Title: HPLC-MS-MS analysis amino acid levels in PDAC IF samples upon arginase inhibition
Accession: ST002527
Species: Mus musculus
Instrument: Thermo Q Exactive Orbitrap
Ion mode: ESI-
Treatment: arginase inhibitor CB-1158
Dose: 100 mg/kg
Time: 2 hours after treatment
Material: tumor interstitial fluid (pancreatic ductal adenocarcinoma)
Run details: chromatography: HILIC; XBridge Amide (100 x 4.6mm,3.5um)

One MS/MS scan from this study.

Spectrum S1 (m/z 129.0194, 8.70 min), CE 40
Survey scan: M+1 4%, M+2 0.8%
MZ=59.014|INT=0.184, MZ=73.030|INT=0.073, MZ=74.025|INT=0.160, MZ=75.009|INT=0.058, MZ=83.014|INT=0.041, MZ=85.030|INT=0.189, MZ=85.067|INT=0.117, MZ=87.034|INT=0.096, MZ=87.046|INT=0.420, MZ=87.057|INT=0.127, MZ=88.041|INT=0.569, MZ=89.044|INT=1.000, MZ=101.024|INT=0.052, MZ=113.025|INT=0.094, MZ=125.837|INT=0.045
C5H5O4-; most likely C5H6O4 as [M-H]-. No structure assigned. Much of the strong signal is not assigned to this ion.
